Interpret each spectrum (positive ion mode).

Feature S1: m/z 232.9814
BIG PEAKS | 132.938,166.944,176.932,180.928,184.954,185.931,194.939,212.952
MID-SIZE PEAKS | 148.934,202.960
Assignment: Likely inorganic or metal-containing ion. A better scan would help confirm this. Estimated probability 0.78. Observed at 0.2 min.

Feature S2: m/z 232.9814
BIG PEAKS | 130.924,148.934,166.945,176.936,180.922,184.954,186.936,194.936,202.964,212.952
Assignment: Likely inorganic or metal-containing ion. Estimated probability 0.80. Observed at 1.2 min.

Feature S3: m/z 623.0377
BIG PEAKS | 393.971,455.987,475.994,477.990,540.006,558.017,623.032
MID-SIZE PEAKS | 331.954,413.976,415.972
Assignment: Likely inorganic or metal-containing ion. A better scan would help confirm this. Estimated probability 0.77. Observed at 1.6 min.

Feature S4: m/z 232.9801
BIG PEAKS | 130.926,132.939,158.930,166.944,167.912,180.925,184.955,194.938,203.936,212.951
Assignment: Likely inorganic or metal-containing ion. Estimated probability 0.80. Observed at 1.7 min.

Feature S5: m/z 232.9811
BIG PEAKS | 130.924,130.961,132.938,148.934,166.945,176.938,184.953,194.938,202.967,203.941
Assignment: Likely inorganic or metal-containing ion. Estimated probability 0.80. Observed at 2.7 min.

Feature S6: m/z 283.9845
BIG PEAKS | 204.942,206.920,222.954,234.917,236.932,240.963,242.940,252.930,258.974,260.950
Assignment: Likely inorganic or metal-containing ion. Estimated probability 0.80. Observed at 5.5 min.

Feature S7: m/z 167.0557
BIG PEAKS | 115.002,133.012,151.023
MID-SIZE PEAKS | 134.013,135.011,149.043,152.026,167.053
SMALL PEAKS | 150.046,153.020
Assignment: Main product ions: 151.023 C4H7O6+, 133.012 C4H5O5+, 115.002 C4H3O4+. Tentative composition C5H11O6+. Estimated probability 0.86. Observed at 7.9 min.
Chance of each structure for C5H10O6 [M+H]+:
- Xylonic acid, O=C(O)C(O)C(O)C(O)CO 19%
- Xylan,Birch, OC1OC(O)C(O)C(O)C1O 5%
- other 76%

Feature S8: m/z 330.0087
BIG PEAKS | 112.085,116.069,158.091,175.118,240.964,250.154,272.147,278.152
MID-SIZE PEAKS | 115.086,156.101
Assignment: Likely inorganic or metal-containing ion. A better scan would help confirm this. Estimated probability 0.76. Observed at 7.9 min.

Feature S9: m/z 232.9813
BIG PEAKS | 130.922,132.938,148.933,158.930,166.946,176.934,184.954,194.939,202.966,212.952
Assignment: Likely inorganic or metal-containing ion. Estimated probability 0.80. Observed at 7.9 min.

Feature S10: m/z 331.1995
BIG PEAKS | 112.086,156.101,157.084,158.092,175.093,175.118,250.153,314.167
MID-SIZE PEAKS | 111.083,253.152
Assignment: Losses from the precursor: C6H6 to 253.152. Assigned ions: 250.153 C13H20N3O2+, 175.118 C6H15N4O2+, 158.092 C6H12N3O2+, 156.101 C8H14NO2+, 112.086 C5H10N3+. Tentative composition C14H27N4O5+. Likely class: Carboxylic acids and derivatives. Estimated probability 0.66. Observed at 8.0 min.
Chance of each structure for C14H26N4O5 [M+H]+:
- N=C(N)NCCCC(NC(=O)CCCCCCC(=O)O)C(=O)O (in silico) 21%
- other 79%

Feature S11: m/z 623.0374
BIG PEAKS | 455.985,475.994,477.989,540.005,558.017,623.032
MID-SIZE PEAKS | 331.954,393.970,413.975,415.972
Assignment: Likely inorganic or metal-containing ion. A better scan would help confirm this. Estimated probability 0.75. Observed at 8.0 min.

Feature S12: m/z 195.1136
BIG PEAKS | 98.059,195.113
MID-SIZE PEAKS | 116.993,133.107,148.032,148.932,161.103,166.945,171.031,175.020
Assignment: Tentative composition C10H15N2O2+. The call may need more than this one scan. Estimated probability 0.59. Observed at 8.1 min.

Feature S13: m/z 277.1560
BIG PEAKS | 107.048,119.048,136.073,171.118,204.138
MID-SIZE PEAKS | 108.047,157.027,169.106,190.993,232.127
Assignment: Main product ions: 204.138 C13H18NO+, 107.048 C7H7O+. Tentatively Cyclo(Tyr-Leu), CC(C)CC1NC(=O)C(Cc2ccc(O)cc2)NC1=O or a related isomer (C15H20N2O3, [M+H]+). Likely class: Carboxylic acids and derivatives. Estimated probability 0.60. Observed at 8.6 min.
Chance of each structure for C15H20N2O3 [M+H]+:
- Cyclo(Tyr-Leu), CC(C)CC1NC(=O)C(Cc2ccc(O)cc2)NC1=O 60%
- CCC(C)C1NC(=O)C(Cc2ccc(O)cc2)NC1=O 8%
- other 32%

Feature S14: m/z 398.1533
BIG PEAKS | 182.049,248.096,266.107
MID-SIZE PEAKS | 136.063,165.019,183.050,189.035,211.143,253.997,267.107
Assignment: Losses from the precursor: C5H8O4 to 266.107. Fragments: 253.997 C7H4N5O4S+, 211.143 C11H19N2O2+, 165.019 C8H5O4+. Tentative composition C16H24N5O5S+. Estimated probability 0.58. Observed at 8.9 min.
Chance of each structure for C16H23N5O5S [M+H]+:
- 2-Methylthioribosyl-trans-zeatin, CSc1nc(NCC=C(C)CO)c2ncn(C3OC(CO)C(O)C3O)c2n1 38%
- other 62%

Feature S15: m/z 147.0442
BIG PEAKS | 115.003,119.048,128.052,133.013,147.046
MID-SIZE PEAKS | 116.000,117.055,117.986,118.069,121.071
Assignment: Tentative composition C9H7O2+. Another ion of the same compound would help confirm this. Much of the strong signal is not assigned to this ion. Observed at 9.0 min.

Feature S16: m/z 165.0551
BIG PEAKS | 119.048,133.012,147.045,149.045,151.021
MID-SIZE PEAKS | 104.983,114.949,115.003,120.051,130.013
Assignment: Losses from the precursor: H2O to 147.045, CH2O2 to 119.048. Tentative composition C9H9O3+. Much of the strong signal is not assigned to this ion. Observed at 9.0 min.

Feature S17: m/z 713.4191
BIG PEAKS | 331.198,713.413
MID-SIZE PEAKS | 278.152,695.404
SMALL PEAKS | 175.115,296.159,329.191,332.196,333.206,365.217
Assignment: Losses from the precursor: H2O to 695.404. Main product ions: 695.404 C38H55N4O8+, 332.196 C18H26N3O3+, 331.198 C14H27N4O5+, 296.159 C14H22N3O4+. Tentative composition C38H57N4O9+. Estimated probability 0.58. Observed at 9.1 min.
Chance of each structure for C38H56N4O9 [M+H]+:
- CC12CCC(OC(=O)CCCCCCC(=O)NC(CCCNC(=N)N)C(=O)O)CC1(O)CCC1C2CCC2(C)C(c3ccc(=O)oc3)CC3OC312 34%
- other 66%

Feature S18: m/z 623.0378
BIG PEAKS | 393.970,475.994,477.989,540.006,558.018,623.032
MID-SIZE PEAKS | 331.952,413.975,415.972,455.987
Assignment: Likely inorganic or metal-containing ion. A better scan would help confirm this. Estimated probability 0.75. Observed at 9.1 min.

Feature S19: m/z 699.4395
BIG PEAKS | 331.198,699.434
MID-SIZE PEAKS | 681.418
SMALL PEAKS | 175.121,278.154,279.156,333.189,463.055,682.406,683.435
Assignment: Tentative composition C38H59N4O8+. A better scan would help confirm this. Estimated probability 0.71. Observed at 9.3 min.
Chance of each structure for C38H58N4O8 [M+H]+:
- CC12CCC(OC(=O)CCCCCCC(=O)NC(CCCNC(=N)N)C(=O)O)CC1CCC1C2CCC2(C)C(c3ccc(=O)oc3)CCC12O 30%
- other 70%

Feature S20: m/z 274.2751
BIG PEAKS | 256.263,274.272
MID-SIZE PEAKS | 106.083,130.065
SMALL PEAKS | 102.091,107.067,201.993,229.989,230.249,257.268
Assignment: Losses from the precursor: H2O to 256.263. Main product ions: 256.263 C16H34NO+, 230.249 C14H32NO+, 102.091 C5H12NO+. Ion C16H36NO2+, likely [M+H]+ of C16H35NO2; structure open. Estimated probability 0.73. Observed at 9.4 min.
Chance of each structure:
- Palmitic acid, CCCCCCCCCCCCCCCC(=O)O as [M+NH4]+ 7%
- Lauryldiethanolamine, CCCCCCCCCCCCN(CCO)CCO as [M+H]+ 4%
- other 89%

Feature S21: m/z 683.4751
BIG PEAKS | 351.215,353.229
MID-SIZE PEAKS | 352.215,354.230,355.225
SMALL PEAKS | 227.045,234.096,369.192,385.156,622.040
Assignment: Tentative composition C36H68NaO10+. Estimated probability 0.52. Observed at 9.8 min.

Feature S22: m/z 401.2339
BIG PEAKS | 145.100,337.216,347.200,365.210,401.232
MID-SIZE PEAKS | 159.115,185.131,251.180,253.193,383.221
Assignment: Losses from the precursor: H2O to 383.221, 2 H2O to 365.210, 3 H2O to 347.200, CH2O2 + H2O to 337.216. Peaks explained: 365.210 C24H29O3+, 347.200 C24H27O2+, 337.216 C23H29O2+, 253.193 C19H25+, 251.180 C19H23+, 145.100 C11H13+. Ion C24H33O5+, likely [M+H]+ of C24H32O5; structure open. Likely class: Steroids and steroid derivatives. Estimated probability 0.84. Observed at 10.0 min.
Chance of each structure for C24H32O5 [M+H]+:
- Marinobufagenin, CC12CCC(O)CC1(O)CCC1C2CCC2(C)C(c3ccc(=O)oc3)CC3OC312 25%
- 12beta-hydroxyresibufogenin, CC12CCC(O)CC1CCC1C2CC(O)C2(C)C(c3ccc(=O)oc3)CC3OC312 6%
- 19-oxobufalin, CC12CCC3C(CCC4CC(O)CCC43C=O)C1(O)CCC2c1ccc(=O)oc1 5%
- Desacetylcinobufagin, CC12CCC(O)CC1CCC1C2CCC2(C)C(c3ccc(=O)oc3)C(O)C3OC132 4%
- other 60%

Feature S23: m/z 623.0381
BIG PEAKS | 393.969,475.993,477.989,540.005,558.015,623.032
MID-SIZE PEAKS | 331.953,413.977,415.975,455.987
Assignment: Likely inorganic or metal-containing ion. A better scan would help confirm this. Estimated probability 0.73. Observed at 10.2 min.

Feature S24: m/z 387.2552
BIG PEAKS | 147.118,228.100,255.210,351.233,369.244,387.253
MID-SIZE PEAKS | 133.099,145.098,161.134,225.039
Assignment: Losses from the precursor: H2O to 369.244, 2 H2O to 351.233, C5H8O4 to 255.210. Fragment formulas: 369.244 C24H33O3+, 351.233 C24H31O2+, 255.210 C19H27+, 147.118 C11H15+. Composition C24H35O4+; not identified further. Observed at 10.3 min.

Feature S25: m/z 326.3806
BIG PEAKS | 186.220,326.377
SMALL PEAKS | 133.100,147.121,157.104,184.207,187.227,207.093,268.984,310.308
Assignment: Peaks explained: 186.220 C12H28N+, 184.207 C12H26N+. Tentatively Didecyl-dimethylammonium, CCCCCCCCCC[N+](C)(C)CCCCCCCCCC or a related isomer (C22H48N, [M]+). Likely class: Organonitrogen compounds. Estimated probability 0.58. Observed at 10.4 min.
Chance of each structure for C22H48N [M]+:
- Didecyl-dimethylammonium, CCCCCCCCCC[N+](C)(C)CCCCCCCCCC 58%
- other 42%

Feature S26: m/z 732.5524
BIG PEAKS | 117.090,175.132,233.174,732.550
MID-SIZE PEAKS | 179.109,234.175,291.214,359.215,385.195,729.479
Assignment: Peaks explained: 233.174 C12H25O4+, 179.109 C11H15O2+, 175.132 C9H19O3+, 117.090 C6H13O2+. Tentatively PPG (12), CC(O)COC(C)COC(C)COC(C)COC(C)COC(C)COC(C)COC(C)COC(C)COC(C)COC(C)COC(C)CO or a related isomer (C36H74O13, [M+NH4]+). Estimated probability 0.58. Observed at 10.8 min.
Chance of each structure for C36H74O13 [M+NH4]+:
- PPG (12), CC(O)COC(C)COC(C)COC(C)COC(C)COC(C)COC(C)COC(C)COC(C)COC(C)COC(C)COC(C)CO 43%
- other 57%

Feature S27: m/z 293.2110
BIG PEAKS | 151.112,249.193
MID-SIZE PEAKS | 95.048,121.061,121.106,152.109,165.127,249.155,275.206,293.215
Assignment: Peaks explained: 165.127 C11H17O+, 151.112 C10H15O+, 95.048 C6H7O+. Tentative composition C18H29O3+. Estimated probability 0.80. Observed at 10.9 min.
Chance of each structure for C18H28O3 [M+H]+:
- Mueggelone, CCC=CCC1OC1C=CC1CCCCCCCC(=O)O1 7%
- 12,13(S)-EOTrE, CCC=CCC1OC1=CC=CCCCCCCCC(=O)O 6%
- other 87%

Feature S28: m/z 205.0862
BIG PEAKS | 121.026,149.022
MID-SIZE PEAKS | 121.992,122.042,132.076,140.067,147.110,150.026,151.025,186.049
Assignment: Losses from the precursor: C4H8 to 149.022. Tentative composition C12H13O3+. Estimated probability 0.79. Observed at 11.4 min.

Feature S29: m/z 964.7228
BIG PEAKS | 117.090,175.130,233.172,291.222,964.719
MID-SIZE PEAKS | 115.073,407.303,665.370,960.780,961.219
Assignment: Fragments: 233.172 C12H25O4+, 117.090 C6H13O2+. Tentative composition C48H102NO17+. Estimated probability 0.58. Observed at 11.6 min.

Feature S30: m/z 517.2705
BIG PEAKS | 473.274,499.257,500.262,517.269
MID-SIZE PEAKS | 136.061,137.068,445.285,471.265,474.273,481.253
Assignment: Losses from the precursor: H2O to 499.257. Peaks explained: 499.257 C29H36N2NaO4+, 473.274 C28H38N2NaO3+, 471.265 C28H36N2NaO3+, 137.068 C5H10N2NaO+, 136.061 C4H10NO4+. Tentative composition C29H38N2NaO5+. Estimated probability 0.51. Observed at 11.8 min.

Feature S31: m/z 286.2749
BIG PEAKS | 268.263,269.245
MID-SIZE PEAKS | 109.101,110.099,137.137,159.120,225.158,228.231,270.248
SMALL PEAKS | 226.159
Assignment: Losses from the precursor: H2O to 268.263. Assigned ions: 269.245 C17H33O2+, 268.263 C17H34NO+, 228.231 C14H30NO+, 109.101 C8H13+. Ion C17H36NO2+, likely [M+H]+ of C17H35NO2; structure open. Estimated probability 0.87. Observed at 11.8 min.

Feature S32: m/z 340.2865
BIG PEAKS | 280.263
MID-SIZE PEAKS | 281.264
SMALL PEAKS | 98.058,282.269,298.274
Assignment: Losses from the precursor: C2H4O2 to 280.263. Tentative composition C20H38NO3+. A better scan would help confirm this. Estimated probability 0.89. Observed at 11.9 min.

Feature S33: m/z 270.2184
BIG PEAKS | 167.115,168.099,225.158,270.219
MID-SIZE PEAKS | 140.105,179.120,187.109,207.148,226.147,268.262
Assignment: Losses from the precursor: C2H7N to 225.158. Main product ions: 225.158 C12H21N2O2+, 207.148 C12H19N2O+. Tentative composition C14H28N3O2+. Estimated probability 0.86. Observed at 12.1 min.

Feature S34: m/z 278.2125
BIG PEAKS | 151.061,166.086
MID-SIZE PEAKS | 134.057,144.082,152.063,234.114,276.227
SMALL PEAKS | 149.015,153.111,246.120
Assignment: Assigned ions: 166.086 C9H12NO2+, 144.082 C10H10N+. Likely 2-Ethylhexyl 4-(dimethylamino)benzoate, CCCCC(CC)COC(=O)c1ccc(N(C)C)cc1 (C17H27NO2, [M+H]+). Likely class: Benzene and substituted derivatives. Estimated probability 0.78. Observed at 12.1 min.
Chance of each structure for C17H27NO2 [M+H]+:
- 2-Ethylhexyl 4-(dimethylamino)benzoate, CCCCC(CC)COC(=O)c1ccc(N(C)C)cc1 78%
- octyl 4-(dimethylamino)benzoate, CCCCCCCCOC(=O)c1ccc(N(C)C)cc1 4%
- octan-2-yl 4-(dimethylamino)benzoate, CCCCCCC(C)OC(=O)c1ccc(N(C)C)cc1 3%
- other 15%

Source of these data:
Organism: Pseudoalteromonas sp. with Staphylococcus aureus
MS platform: maXis
Study design: Six Pseudoalteromonas strains from octocorals were genome-sequenced and mined for biosynthetic gene clusters. Crude extracts from monocultures and from antimicrobial interactions with pathogens (S. aureus, E. coli, C. albicans, A. fumigatus) were analysed by LC-MS/MS molecular networking.
Run details: treatment: co-culture with Staphylococcus aureus; strain: CO348; medium: M1 agar; extract: ethyl acetate
Dataset: Pseudoalteromonas sp. genome mining.
Keywords: Pseudoalteromonas PKS NRPS
